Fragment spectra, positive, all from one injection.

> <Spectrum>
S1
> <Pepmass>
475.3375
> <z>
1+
70.0654 (6) C4H8N+
72.0811 (6) C4H10N+
84.0809 (55) C5H10N+
86.0964 (8) C5H12N+
99.0805 (6) C6H11O+
109.1012 (8) C8H13+
128.0705 (31) C6H10NO2+
130.0496 (7) C5H8NO3+
130.0862 (52) C6H12NO2+
139.1115 (17) C9H15O+
147.1127 (36) C6H15N2O2+
151.1116 (11) C10H15O+
155.1064 (14) C9H15O2+
165.1280 (7) C11H17O+
173.1168 (12) C9H17O3+
189.1241 (16) C8H17N2O3+
193.1231 (7) C12H17O2+
211.1328 (18) C12H19O3+
248.0655 (7)
271.2013 (28) C14H27N2O3+
275.2005 (13)
293.2104 (100)
294.2141 (23)
311.2208 (62) C18H31O4+
312.2244 (14)
343.2227 (19) C17H31N2O5+
457.3273 (8) C24H45N2O6+ (loss of H2O)
475.3347 (9) C24H47N2O7+ precursor
//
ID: Tentative composition C24H47N2O7+. Elutes at 2.9 min.

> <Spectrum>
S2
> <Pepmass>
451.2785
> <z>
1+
55.0547 (3)
69.0702 (3)
70.0655 (6) C4H8N+
72.0809 (2)
79.0545 (2)
81.0699 (6) C6H9+
83.0856 (2)
84.0808 (16) C5H10N+
86.0965 (11) C5H12N+
93.0695 (2)
95.0855 (7) C7H11+
107.0853 (2)
109.1011 (6) C8H13+
110.0713 (2)
116.0704 (2)
120.0804 (2)
121.0645 (2)
121.1011 (3)
123.0551 (100) C6H7N2O+
124.0392 (9) C6H6NO2+
124.0588 (8)
125.0958 (4)
131.0850 (2)
133.1007 (3)
142.0262 (3)
275.2007 (4)
405.1539 (2)
451.2798 (54) C24H39N2O6+ precursor
//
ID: Tentative composition C24H39N2O6+. This ion alone may not settle the call. Elutes at 2.9 min.

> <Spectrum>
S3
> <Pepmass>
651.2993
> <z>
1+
70.0652 (29) C4H8N+
84.0809 (13) C5H10N+
86.0966 (52) C5H12N+
120.0806 (16) C8H10N+
124.0757 (25) C7H10NO+
140.0703 (65) C7H10NO2+
142.0861 (25) C7H12NO2+
164.0702 (16) C9H10NO2+
166.0863 (58) C9H12NO2+
174.0546 (15) C10H8NO2+
204.0649 (26) C11H10NO3+
297.1238 (41) C17H17N2O3+
305.1463 (11) C11H21N4O6+
309.1215 (28)
310.1290 (14) C15H20NO6+
313.1169 (28) C17H17N2O4+
337.1173 (100) C19H17N2O4+
338.1233 (48)
339.1336 (61) C19H19N2O4+
340.1364 (12)
369.1443 (41) C20H21N2O5+
370.1506 (14)
371.1607 (30) C20H23N2O5+
385.1396 (14) C20H21N2O6+
478.1983 (50)
479.2021 (28) C23H31N2O9+
510.2233 (61)
619.2745 (36) C33H39N4O8+ (loss of CH4O)
//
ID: Ion C34H43N4O9+, likely [M+H]+ of C34H42N4O9; structure open. Elutes at 2.9 min.

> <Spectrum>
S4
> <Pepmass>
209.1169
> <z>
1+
55.0183 (14) C3H3O+
67.0545 (21) C5H7+
79.0544 (9) C6H7+
81.0700 (15) C6H9+
83.0492 (45) C5H7O+
84.9597 (100)
93.0699 (20) C7H9+
95.0853 (8) C7H11+
97.0648 (11) C6H9O+
102.9701 (14)
107.0854 (16) C8H11+
111.0440 (84) C6H7O2+ (loss of C6H10O)
111.0803 (34) C7H11O+ (loss of C5H6O2)
121.1010 (12)
125.9861 (23)
131.0852 (9) C10H11+ (loss of C2H6O3)
135.1166 (22) C10H15+ (loss of C2H2O3)
143.9967 (34)
145.1010 (19) C11H13+ (loss of CH2O2 + H2O)
149.0597 (9) C9H9O2+ (loss of C3H8O)
149.0962 (9) C10H13O+ (loss of C2H4O2)
153.1273 (26) C10H17O+ (loss of C2O2)
163.1117 (37) C11H15O+ (loss of CH2O2)
168.0766 (8)
173.0958 (8) C12H13O+ (loss of 2 H2O)
181.1213 (19) C11H17O2+ (loss of CO)
191.1065 (21) C12H15O2+ (loss of H2O)
209.1138 (13)
//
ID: Ion formula C12H17O3+; adduct and structure open. May be an in-source fragment. Elutes at 3.0 min.

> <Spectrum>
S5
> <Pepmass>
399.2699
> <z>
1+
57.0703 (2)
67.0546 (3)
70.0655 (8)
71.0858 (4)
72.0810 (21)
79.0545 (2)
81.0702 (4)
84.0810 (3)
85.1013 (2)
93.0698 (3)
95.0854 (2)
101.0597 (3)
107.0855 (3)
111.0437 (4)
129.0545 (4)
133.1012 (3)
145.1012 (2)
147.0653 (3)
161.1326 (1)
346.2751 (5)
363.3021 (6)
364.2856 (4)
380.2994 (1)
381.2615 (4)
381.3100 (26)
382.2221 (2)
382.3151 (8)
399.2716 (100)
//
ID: Precursor loses H2O to 381.2615. By mass alone: 145.1012 C11H13+, 133.1012 C10H13+, 107.0855 C8H11+, 95.0854 C7H11+, 93.0698 C7H9+, 85.1013 C6H13+, 84.0810 C5H10N+, 81.0702 C6H9+, 79.0545 C6H7+, 72.0810 C4H10N+, 71.0858 C5H11+, 70.0655 C4H8N+, 67.0546 C5H7+, 57.0703 C4H9+. Commonly read as 70.0655 (proline immonium), though other structures fit. Elutes at 2.9 min.

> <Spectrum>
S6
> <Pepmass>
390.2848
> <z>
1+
57.0703 (12) C4H9+
67.0546 (4) C5H7+
70.0653 (12)
71.0858 (16) C5H11+
81.0699 (9) C6H9+
84.0809 (4)
86.0965 (4)
93.0697 (6) C7H9+
95.0491 (4) C6H7O+
95.0857 (6) C7H11+
107.0495 (5) C7H7O+
109.1012 (6) C8H13+
119.0854 (5) C9H11+
121.1009 (7)
123.1167 (4) C9H15+
125.0960 (4)
145.1012 (4)
149.0233 (100) C8H5O3+
159.1169 (4)
167.0336 (11) C8H7O4+
179.0337 (5)
273.1841 (8) C18H25O2+
285.0749 (9)
291.1949 (4) C18H27O3+ (loss of C2H13NO3)
308.2576 (9) C19H34NO2+ (loss of CH6O4)
355.0752 (5)
355.2952 (5)
373.3063 (9)
//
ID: Ion C20H40NO6+, likely [M+NH4]+ of C20H36O6; structure open. This scan alone may not settle the call. Elutes at 2.9 min.

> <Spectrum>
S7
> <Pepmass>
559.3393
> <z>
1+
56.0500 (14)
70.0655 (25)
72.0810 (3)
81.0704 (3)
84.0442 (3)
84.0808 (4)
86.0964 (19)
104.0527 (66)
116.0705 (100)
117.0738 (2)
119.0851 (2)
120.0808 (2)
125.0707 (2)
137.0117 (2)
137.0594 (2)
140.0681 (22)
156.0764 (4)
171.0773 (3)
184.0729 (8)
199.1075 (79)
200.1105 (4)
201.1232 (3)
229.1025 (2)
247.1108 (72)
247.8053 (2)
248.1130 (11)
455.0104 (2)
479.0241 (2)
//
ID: By mass alone: 116.0705 C5H10NO2+, 86.0964 C5H12N+, 70.0655 C4H8N+, 56.0500 C3H6N+. Commonly read as 70.0655 (proline immonium), though other structures fit. Elutes at 2.9 min.

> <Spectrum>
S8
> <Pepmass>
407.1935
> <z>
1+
70.0654 (1) C4H8N+
81.0699 (1) C6H9+
84.0808 (1)
86.0965 (1) C5H12N+
93.0698 (1) C7H9+
95.0493 (1)
97.0648 (1)
109.1010 (1) C8H13+
113.0596 (1) C6H9O2+
116.0704 (1) C5H10NO2+
123.1161 (1) C9H15+
137.0596 (15) C8H9O2+
145.1009 (1) C11H13+
191.0698 (2) C11H11O3+
203.0703 (1) C12H11O3+
219.0651 (8) C12H11O4+
273.1838 (1)
285.1108 (3)
289.1780 (1)
291.1948 (2)
295.0950 (1)
309.1118 (1)
327.1222 (11)
337.1067 (3)
345.1335 (1)
355.1173 (13)
373.1284 (6)
407.1940 (100) C22H28N2NaO4+ precursor
//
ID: Ion C22H28N2NaO4+, likely [M+Na]+ of C22H28N2O4; structure open. This ion alone may not settle the call. Elutes at 2.9 min.

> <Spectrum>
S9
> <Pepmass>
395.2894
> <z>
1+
67.0545 (15) C5H7+
70.0655 (23) C4H8N+
72.0810 (81) C4H10N+
79.0543 (10) C6H7+
81.0701 (17) C6H9+
93.0701 (16) C7H9+
95.0854 (12) C7H11+
107.0854 (11) C8H11+
109.1015 (16) C8H13+
121.1012 (22)
147.0800 (13) C10H11O+
149.1323 (9) C11H17+
151.0754 (11) C9H11O2+
169.1010 (11) C13H13+
175.0751 (13) C11H11O2+
201.0908 (15) C13H13O2+
215.1055 (14) C14H15O2+
225.1635 (13)
243.1748 (19)
253.1584 (23)
271.1694 (26)
342.2426 (39) C22H32NO2+ (loss of 2 H2O + NH3)
343.2454 (10)
359.2694 (76) C22H35N2O2+ (loss of 2 H2O)
360.2772 (16)
377.2795 (100) C22H37N2O3+ (loss of H2O)
378.2823 (27)
395.2903 (83) C22H39N2O4+ precursor
//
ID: Ion C22H39N2O4+, likely [M+H]+ of C22H38N2O4; structure open. Elutes at 2.9 min.

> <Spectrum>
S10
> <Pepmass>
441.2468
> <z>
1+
67.0546 (2) C5H7+
69.0701 (2) C5H9+
70.0655 (5) C4H8N+
72.0810 (2) C4H10N+
79.0541 (1) C6H7+
81.0700 (2) C6H9+
84.0811 (4) C5H10N+
85.0285 (5) C4H5O2+
86.0966 (5) C5H12N+
95.0854 (1) C7H11+
97.0283 (1) C5H5O2+
110.0716 (1) C5H8N3+
116.0705 (2) C5H10NO2+
118.0859 (2) C5H12NO2+
120.0804 (1) C8H10N+
130.0860 (2) C6H12NO2+
140.0686 (2)
145.0495 (1)
195.1170 (1) C15H15+
217.0868 (2) C13H13O3+
224.1278 (1) C12H18NO3+
233.1528 (1) C15H21O2+
289.1805 (1) C18H25O3+
293.2313 (2)
307.1914 (1)
316.1053 (1)
423.2399 (1) C24H31N4O3+ (loss of H2O)
441.2462 (100) C24H33N4O4+ precursor
//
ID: Tentative composition C24H33N4O4+. This scan alone may not settle the call. Elutes at 2.9 min.

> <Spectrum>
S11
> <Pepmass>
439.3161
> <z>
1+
69.0702 (2) C5H9+
70.0654 (6) C4H8N+
72.0810 (2) C4H10N+
81.0700 (3) C6H9+
84.0808 (28) C5H10N+
85.0283 (2) C4H5O2+
86.0966 (8) C5H12N+
93.0699 (2) C7H9+
107.0854 (2) C8H11+
110.0710 (2)
112.0872 (2)
116.0703 (2) C5H10NO2+
120.0804 (2) C8H10N+
121.0648 (2) C8H9O+
121.1011 (2)
130.0863 (11) C6H12NO2+
133.1012 (2) C10H13+
135.0807 (2) C9H11O+
140.0689 (2)
249.1112 (3)
256.1328 (3)
292.2263 (31) C18H30NO2+
293.2301 (5)
310.2366 (40) C18H32NO3+
311.2398 (9)
394.2963 (17) C23H40NO4+ (loss of CH3NO)
395.2992 (5)
439.3168 (100) C24H43N2O5+ precursor
//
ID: Tentative composition C24H43N2O5+. This scan alone may not settle the call. Elutes at 2.9 min.

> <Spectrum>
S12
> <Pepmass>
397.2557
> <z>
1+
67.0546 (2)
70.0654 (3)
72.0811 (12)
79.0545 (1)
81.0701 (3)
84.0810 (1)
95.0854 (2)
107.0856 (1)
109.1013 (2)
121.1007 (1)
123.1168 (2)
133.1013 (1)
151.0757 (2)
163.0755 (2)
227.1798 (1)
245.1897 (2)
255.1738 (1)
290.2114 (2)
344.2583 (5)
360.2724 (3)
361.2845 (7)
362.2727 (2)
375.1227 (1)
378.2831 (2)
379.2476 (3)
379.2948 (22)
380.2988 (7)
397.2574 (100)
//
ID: Precursor loses H2O to 379.2476. By mass alone: 133.1013 C10H13+, 123.1168 C9H15+, 109.1013 C8H13+, 107.0856 C8H11+, 95.0854 C7H11+, 81.0701 C6H9+, 72.0811 C4H10N+, 70.0654 C4H8N+, 67.0546 C5H7+. Elutes at 3.0 min.

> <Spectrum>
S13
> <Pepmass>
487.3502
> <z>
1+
60.0560 (17)
70.0654 (28) C4H8N+
71.0858 (4) C5H11+
72.0810 (4) C4H10N+
84.0807 (5) C5H10N+
86.0963 (10) C5H12N+
95.0854 (3) C7H11+
97.1011 (8) C7H13+
99.0803 (7) C6H11O+
107.0855 (2) C8H11+
110.0715 (3)
112.0867 (4)
115.0865 (7) C5H11N2O+
116.0705 (32) C5H10NO2+
125.0960 (7) C8H13O+
130.0974 (8)
133.0963 (8) C5H13N2O2+
140.0680 (20) C5H11NNaO2+
156.0770 (2)
158.0926 (13)
175.1188 (32)
177.0546 (2) C10H9O3+
189.1122 (5) C9H17O4+
277.2167 (2) C18H29O2+
294.2415 (9)
372.2858 (2) C22H39NNaO2+
442.3272 (2) C26H45NNaO3+ (loss of CH3NO)
487.3496 (100) C27H48N2NaO4+ precursor
//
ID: [M+Na]+ of C27H48N2O4; a weak lead is 1,3-diaminopropane-CA, CC(CCC(=O)NCCCN)C1CCC2C3C(O)CC4CC(O)CCC4(C)C3CC(O)C12C or something close to it. This ion alone may not settle the call. Elutes at 2.9 min.

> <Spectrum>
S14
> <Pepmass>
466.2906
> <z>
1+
67.0545 (2)
69.0702 (2)
70.0654 (5) C4H8N+
81.0700 (6) C6H9+
83.0602 (2)
83.0856 (2)
84.0809 (4) C5H10N+
86.0964 (4) C5H12N+
89.0597 (5)
93.0448 (2)
93.0699 (4)
95.0604 (8) C5H7N2+
95.0853 (2)
97.1011 (2)
107.0855 (2)
109.1013 (2)
110.0712 (85) C5H8N3+
111.0744 (4)
112.0868 (2)
125.0957 (2)
147.1167 (2)
156.0768 (100) C6H10N3O2+
157.0804 (5)
249.1118 (4) C14H17O4+
340.0397 (4)
420.2862 (5) C23H38N3O4+ (loss of CH2O2)
448.2768 (4)
466.2911 (83) C24H40N3O6+ precursor
//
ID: Tentative composition C24H40N3O6+. Elutes at 2.9 min.

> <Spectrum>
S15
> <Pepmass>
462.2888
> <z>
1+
55.0547 (1)
56.0499 (11) C3H6N+
61.0110 (3)
67.0546 (1)
71.0858 (3)
81.0700 (2)
83.0857 (2)
93.0699 (1)
95.0856 (2)
97.1012 (5) C7H13+
99.0805 (3)
102.0550 (6) C4H8NO2+
104.0528 (41) C4H10NS+
105.0566 (2)
107.0855 (2)
125.0960 (5) C8H13O+
133.0317 (45) C5H9O2S+
133.1008 (1)
134.0352 (2)
150.0583 (100) C5H12NO2S+
151.0621 (5)
151.1109 (1)
161.1323 (1)
189.1122 (4) C9H17O4+
277.2163 (1)
//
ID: Tentative composition C23H44NO6S+. Elutes at 2.9 min.

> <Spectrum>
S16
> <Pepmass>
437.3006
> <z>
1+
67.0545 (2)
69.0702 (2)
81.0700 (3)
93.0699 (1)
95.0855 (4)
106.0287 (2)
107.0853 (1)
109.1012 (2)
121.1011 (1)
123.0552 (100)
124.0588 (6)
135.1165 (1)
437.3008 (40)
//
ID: Tentative formulas, best first: C24H41N2O5+ (score 0.59, explains 91%). Elutes at 3.0 min.

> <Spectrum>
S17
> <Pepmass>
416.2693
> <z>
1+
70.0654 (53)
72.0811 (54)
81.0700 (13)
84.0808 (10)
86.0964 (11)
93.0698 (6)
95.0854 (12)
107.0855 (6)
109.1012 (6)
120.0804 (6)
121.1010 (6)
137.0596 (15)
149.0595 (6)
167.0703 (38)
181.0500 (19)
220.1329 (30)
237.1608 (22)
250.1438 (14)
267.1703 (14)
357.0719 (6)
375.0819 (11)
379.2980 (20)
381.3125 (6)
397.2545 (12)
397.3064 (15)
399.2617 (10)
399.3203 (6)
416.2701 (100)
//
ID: By mass alone: 120.0804 C8H10N+, 109.1012 C8H13+, 107.0855 C8H11+, 95.0854 C7H11+, 93.0698 C7H9+, 86.0964 C5H12N+, 84.0808 C5H10N+, 81.0700 C6H9+, 72.0811 C4H10N+, 70.0654 C4H8N+. Commonly read as 86.0964 (leucine or isoleucine immonium), 84.0808 (lysine or pipecolate immonium), 70.0654 (proline immonium), though other structures fit. Elutes at 2.9 min.

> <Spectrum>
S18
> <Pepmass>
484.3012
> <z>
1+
67.0546 (3)
70.0654 (3)
74.0967 (3) C4H12N+
81.0699 (2)
83.0604 (3)
84.0807 (5) C5H10N+
95.0491 (2)
95.0603 (5) C5H7N2+
95.0854 (3)
97.1008 (2)
107.0853 (2)
109.1011 (2)
110.0712 (44) C5H8N3+
112.0870 (5) C5H10N3+
121.1008 (2)
125.0961 (3)
139.1116 (2)
140.0681 (73)
141.0713 (3)
156.0768 (31) C6H10N3O2+
293.2098 (2)
383.2226 (3)
420.2864 (5) C23H38N3O4+ (loss of CH2O2 + H2O)
438.2952 (11) C23H40N3O5+ (loss of CH2O2)
439.2969 (4)
466.2916 (9) C24H40N3O6+ (loss of H2O)
467.2912 (3)
484.3014 (100) C24H42N3O7+ precursor
//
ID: Ion C24H42N3O7+, likely [M+H]+ of C24H41N3O7; structure open. Likely class: Carboxylic acids and derivatives. This scan alone may not settle the call. Elutes at 3.0 min.

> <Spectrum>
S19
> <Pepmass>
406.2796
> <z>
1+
67.0546 (16) C5H7+
70.0655 (39)
72.0810 (15)
79.0544 (13) C6H7+
81.0699 (40) C6H9+
84.0809 (58)
86.0600 (18)
86.0964 (44)
93.0699 (14) C7H9+
95.0491 (45) C6H7O+
95.0855 (45) C7H11+
97.0649 (16) C6H9O+
104.0704 (100)
107.0854 (32) C8H11+
109.0648 (41) C7H9O+
109.1012 (31) C8H13+
119.0853 (15) C9H11+
121.1011 (28)
123.1165 (18) C9H15+
125.0958 (14) C8H13O+
135.0804 (17) C9H11O+
137.0960 (17) C9H13O+
153.0906 (18) C9H13O2+
167.0698 (15) C9H11O3+
181.0495 (28) C9H9O4+
211.1323 (14) C12H19O3+
289.1793 (43) C18H25O3+
307.1896 (28) C18H27O4+ (loss of C2H13NO3)
//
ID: Tentative composition C20H40NO7+. This ion alone may not settle the call. Elutes at 2.9 min.

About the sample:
Sample origin: Mus musculus
Acquired on: Q Exactive
Study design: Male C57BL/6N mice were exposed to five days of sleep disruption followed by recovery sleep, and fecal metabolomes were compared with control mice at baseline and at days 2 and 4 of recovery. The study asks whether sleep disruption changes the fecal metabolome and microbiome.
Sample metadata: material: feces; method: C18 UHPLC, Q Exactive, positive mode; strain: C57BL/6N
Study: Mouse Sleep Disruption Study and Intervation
